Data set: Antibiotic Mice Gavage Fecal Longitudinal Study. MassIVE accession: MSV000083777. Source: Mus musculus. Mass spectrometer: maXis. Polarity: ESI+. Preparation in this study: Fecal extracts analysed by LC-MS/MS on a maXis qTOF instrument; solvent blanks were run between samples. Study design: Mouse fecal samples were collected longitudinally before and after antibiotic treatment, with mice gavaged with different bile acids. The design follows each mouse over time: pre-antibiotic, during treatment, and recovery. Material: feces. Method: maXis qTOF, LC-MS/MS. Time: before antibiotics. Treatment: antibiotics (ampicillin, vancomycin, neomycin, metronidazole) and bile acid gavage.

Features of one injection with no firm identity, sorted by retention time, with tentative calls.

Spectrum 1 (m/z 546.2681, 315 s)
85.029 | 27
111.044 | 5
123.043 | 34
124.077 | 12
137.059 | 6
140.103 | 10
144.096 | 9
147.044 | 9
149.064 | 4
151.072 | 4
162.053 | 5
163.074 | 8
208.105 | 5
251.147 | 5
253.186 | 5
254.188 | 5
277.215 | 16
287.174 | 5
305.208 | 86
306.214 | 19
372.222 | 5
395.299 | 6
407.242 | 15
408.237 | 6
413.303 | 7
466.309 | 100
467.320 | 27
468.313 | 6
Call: The ion is C26H44NO9S+.

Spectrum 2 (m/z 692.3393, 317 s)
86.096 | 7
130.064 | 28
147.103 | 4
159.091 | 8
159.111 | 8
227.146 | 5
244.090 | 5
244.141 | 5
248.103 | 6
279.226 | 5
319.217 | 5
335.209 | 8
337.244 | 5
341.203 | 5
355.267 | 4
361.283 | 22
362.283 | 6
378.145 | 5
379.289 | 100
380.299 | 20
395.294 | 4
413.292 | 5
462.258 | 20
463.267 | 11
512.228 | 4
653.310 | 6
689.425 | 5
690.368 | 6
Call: Low-mass fragments fit 159.091 C10H11N2+, 130.064 C9H8N+, 86.096 C5H12N+. Often a marker: 130.064 (indole methylene); isomers are possible. No confident formula. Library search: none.

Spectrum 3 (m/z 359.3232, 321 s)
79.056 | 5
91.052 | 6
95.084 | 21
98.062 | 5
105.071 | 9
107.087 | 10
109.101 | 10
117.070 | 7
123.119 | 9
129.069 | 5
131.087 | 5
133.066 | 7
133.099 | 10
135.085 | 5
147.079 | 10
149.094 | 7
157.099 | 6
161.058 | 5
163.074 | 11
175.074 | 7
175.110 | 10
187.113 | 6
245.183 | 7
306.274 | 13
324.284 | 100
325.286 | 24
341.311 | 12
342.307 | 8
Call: Low-mass fragments fit 129.069 C10H9+, 117.070 C9H9+, 109.101 C8H13+. No confident formula. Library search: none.

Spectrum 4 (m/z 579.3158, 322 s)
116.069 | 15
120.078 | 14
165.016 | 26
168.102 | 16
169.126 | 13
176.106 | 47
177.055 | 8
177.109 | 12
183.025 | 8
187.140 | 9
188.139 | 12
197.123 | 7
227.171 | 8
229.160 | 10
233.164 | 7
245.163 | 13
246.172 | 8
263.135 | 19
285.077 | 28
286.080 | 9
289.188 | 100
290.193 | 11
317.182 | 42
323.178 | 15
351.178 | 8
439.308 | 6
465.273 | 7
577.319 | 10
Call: Tentatively CC(=O)NC(CCc1ccccc1)C(=O)NC(CC(C)C)C(=O)NC(C)C(=O)NC(C=CS(C)(=O)=O)CC(C)C or a related isomer (C29H46N4O6S, [M+H]+). A better scan would help confirm this. (p = 0.59).
Candidates for C29H46N4O6S [M+H]+, with the chance of each: CC(=O)NC(CCc1ccccc1)C(=O)NC(CC(C)C)C(=O)NC(C)C(=O)NC(C=CS(C)(=O)=O)CC(C)C 59%; none of these 41%
Fragment ions: 168.102 = C9H14NO2+; 176.106 = C9H12N4+•; 177.055 = C10H9O3+; 188.139 = C8H18N3O2+; 233.164 = C14H21N2O+; 263.135 = C9H19N4O5+; 317.182 = C13H25N4O5+; 323.178 = C17H27N2O2S+

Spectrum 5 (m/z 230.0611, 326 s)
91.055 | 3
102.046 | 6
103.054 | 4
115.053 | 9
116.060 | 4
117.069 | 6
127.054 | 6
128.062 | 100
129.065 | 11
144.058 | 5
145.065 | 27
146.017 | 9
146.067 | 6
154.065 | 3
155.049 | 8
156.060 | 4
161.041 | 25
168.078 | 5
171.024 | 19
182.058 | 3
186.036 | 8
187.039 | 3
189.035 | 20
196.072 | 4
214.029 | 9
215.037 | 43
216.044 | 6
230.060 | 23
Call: Tentative formulas, best first: C13H9FNO2+ 0.71. Top candidate: [M+H]+ of C13H8FNO2. Assuming C13H9FNO2+: main product ions: 189.035 C11H6FO2+, 186.036 C11H5FNO+, 145.065 C10H9O+, 127.054 C10H7+, 103.054 C8H7+. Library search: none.

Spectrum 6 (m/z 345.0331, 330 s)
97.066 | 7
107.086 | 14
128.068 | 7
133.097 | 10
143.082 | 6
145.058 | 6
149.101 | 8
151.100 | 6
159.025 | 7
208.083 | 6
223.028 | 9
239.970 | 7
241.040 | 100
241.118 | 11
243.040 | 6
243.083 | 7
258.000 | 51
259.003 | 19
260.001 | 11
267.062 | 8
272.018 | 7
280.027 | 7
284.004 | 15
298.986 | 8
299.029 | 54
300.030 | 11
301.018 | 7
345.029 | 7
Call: Tentative composition C16H13N2O3S2+. A better scan would help confirm this. (p = 0.67).
Fragment ions: 272.018 = C14H10NOS2+; 299.029 = C15H11N2OS2+

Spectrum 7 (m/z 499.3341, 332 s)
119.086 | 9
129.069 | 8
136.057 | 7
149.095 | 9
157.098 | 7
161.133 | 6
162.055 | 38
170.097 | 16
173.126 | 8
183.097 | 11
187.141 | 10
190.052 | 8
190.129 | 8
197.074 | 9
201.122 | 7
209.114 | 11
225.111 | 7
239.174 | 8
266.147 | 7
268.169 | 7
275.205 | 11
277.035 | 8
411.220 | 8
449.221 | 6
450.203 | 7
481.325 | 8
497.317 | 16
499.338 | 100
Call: Precursor loses H2O to 481.325. Low-mass fragments fit 129.069 C10H9+, 119.086 C9H11+. No confident formula. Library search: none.

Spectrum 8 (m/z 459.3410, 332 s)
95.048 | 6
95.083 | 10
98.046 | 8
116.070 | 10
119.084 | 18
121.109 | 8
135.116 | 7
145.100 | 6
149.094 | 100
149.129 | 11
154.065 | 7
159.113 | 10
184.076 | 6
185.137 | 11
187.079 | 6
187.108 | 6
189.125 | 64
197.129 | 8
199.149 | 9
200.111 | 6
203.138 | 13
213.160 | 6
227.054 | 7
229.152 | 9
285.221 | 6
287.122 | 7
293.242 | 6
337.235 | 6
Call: Low-mass fragments fit 145.100 C11H13+, 135.116 C10H15+, 116.070 C5H10NO2+. No confident formula. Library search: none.

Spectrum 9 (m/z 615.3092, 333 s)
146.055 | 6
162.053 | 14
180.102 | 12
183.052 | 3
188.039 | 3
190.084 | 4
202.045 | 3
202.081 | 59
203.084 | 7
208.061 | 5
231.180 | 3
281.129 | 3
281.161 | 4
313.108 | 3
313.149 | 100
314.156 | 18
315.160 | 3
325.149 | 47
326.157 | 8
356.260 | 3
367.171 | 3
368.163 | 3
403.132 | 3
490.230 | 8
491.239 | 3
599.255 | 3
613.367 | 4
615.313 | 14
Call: [M+Na]+ of C33H44N4O6; best candidate, uncertain: Urobilinogen, CCC1=C(C)C(Cc2[nH]c(Cc3[nH]c(CC4NC(=O)C(C)=C4CC)c(C)c3CCC(=O)O)c(CCC(=O)O)c2C)NC1=O. Class: Tetrapyrroles and derivatives. (p = 0.70).
Candidates for C33H44N4O6 [M+Na]+, with the chance of each: Urobilinogen, CCC1=C(C)C(Cc2[nH]c(Cc3[nH]c(CC4NC(=O)C(C)=C4CC)c(C)c3CCC(=O)O)c(CCC(=O)O)c2C)NC1=O 70%; CCC1=C(C)C(Cc2[nH]c(Cc3[nH]c(CC4NC(=O)C(CC)=C4C)c(C)c3CCC(=O)O)c(CCC(=O)O)c2C)NC1=O 8%; none of these 22%
Fragment ions: 146.055 = C4H8N3O3+; 162.053 = C7H6N4O+•; 180.102 = C10H14NO2+; 190.084 = C9H13NNaO2+; 202.081 = C7H12N3O4+; 208.061 = C10H10NO4+; 326.157 = C14H25NNaO6+; 615.313 = precursor

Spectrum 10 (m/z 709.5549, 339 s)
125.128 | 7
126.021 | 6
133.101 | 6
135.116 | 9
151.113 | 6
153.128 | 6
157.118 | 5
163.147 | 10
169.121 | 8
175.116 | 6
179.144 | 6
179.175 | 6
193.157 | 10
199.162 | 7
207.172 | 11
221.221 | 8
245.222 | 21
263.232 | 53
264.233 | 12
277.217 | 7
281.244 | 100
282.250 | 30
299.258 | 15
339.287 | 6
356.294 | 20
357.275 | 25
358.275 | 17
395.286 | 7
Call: Low-mass fragments fit 153.128 C10H17O+, 133.101 C10H13+. No confident formula. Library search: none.

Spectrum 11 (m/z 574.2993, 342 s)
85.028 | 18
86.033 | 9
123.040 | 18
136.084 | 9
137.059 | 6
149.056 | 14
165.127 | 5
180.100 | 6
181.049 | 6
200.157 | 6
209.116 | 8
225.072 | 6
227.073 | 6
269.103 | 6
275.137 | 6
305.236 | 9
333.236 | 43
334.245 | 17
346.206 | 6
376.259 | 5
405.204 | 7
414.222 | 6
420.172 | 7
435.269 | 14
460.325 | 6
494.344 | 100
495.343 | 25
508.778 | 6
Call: Tentative composition C28H48NO9S+. A better scan would help confirm this.

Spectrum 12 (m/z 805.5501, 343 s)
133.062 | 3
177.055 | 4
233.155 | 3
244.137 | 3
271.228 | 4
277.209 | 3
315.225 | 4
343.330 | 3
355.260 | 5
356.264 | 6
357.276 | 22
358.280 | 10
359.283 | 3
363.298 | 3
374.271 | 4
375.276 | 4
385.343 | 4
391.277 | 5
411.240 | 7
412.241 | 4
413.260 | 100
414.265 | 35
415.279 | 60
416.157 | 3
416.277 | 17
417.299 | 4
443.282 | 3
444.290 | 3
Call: Tentative composition C48H76NaO8+. What was isolated is the M+2 isotope of that ion.

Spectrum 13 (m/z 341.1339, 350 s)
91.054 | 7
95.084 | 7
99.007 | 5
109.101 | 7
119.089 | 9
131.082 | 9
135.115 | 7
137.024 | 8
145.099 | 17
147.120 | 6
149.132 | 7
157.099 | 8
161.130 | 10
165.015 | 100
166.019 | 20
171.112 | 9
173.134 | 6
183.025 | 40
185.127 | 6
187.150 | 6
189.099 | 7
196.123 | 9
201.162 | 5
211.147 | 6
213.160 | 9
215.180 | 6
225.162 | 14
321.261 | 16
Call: Low-mass fragments fit 149.132 C11H17+, 109.101 C8H13+, 99.007 C4H3O3+, 91.054 C7H7+. No confident formula. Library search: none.

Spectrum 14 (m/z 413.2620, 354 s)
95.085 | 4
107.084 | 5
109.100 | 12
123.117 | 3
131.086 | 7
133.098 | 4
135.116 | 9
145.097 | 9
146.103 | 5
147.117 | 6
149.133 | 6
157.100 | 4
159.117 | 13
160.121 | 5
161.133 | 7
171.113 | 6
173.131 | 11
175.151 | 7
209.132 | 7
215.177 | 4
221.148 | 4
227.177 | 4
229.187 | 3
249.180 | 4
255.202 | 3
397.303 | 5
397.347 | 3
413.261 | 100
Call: Low-mass fragments fit 161.133 C12H17+, 159.117 C12H15+, 157.100 C12H13+, 149.133 C11H17+, 147.117 C11H15+, 135.116 C10H15+, 131.086 C10H11+, 123.117 C9H15+, 109.100 C8H13+, 95.085 C7H11+. No confident formula. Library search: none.

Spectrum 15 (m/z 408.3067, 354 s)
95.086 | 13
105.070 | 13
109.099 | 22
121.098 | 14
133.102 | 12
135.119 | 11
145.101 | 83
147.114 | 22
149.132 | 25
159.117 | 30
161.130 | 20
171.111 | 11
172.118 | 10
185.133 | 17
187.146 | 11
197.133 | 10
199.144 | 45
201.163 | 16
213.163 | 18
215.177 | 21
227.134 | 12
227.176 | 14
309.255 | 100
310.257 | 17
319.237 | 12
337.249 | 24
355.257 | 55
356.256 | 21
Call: Low-mass fragments fit 172.118 C6H14N5O+, 159.117 C12H15+, 149.132 C11H17+, 145.101 C11H13+, 133.102 C10H13+, 105.070 C8H9+, 95.086 C7H11+. No confident formula. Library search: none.

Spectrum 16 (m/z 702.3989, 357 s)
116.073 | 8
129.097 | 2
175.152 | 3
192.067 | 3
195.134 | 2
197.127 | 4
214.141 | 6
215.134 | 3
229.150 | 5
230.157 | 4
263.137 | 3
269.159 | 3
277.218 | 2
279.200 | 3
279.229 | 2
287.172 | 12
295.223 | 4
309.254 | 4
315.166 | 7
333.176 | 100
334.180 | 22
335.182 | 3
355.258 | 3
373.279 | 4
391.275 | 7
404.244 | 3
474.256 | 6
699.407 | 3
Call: No confident formula. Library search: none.

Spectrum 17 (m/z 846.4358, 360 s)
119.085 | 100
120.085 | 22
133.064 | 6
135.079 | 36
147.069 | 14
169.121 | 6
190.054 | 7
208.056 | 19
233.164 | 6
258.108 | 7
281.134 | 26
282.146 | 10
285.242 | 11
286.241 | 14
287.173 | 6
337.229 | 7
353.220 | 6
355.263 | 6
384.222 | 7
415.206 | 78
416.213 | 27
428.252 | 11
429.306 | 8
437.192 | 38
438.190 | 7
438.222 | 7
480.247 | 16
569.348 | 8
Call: Tentative composition C48H64NO12+. This ion alone may not settle the call. (p = 0.71).
Fragment ions: 119.085 = C9H11+; 133.064 = C9H9O+; 147.069 = C9H9NO+•; 169.121 = C10H17O2+; 285.242 = C17H33O3+; 355.263 = C24H35O2+; 384.222 = C16H34NO9+; 415.206 = C31H27O+; 416.213 = C16H34NO11+; 437.192 = C33H25O+; 438.190 = C25H28NO6+; 438.222 = C33H28N+; 569.348 = C34H49O7+

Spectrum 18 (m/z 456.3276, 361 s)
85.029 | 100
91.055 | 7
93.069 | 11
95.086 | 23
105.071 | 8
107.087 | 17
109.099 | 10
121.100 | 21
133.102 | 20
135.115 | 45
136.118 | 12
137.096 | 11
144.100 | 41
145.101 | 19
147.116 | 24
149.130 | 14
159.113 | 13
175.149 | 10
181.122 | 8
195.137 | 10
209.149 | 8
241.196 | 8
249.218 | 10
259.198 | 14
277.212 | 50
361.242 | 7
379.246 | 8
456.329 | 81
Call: Low-mass fragments fit 147.116 C11H15+, 133.102 C10H13+, 95.086 C7H11+, 91.055 C7H7+, 85.029 C4H5O2+. No confident formula. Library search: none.

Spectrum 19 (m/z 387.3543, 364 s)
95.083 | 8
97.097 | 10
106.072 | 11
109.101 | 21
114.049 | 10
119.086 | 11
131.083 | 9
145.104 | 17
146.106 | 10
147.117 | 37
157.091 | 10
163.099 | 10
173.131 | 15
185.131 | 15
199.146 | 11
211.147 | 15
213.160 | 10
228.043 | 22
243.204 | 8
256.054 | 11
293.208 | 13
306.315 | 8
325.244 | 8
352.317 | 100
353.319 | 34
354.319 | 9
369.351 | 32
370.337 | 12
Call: Precursor loses H2O + NH3 to 352.317. Low-mass fragments fit 147.117 C11H15+, 119.086 C9H11+, 109.101 C8H13+. No confident formula. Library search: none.
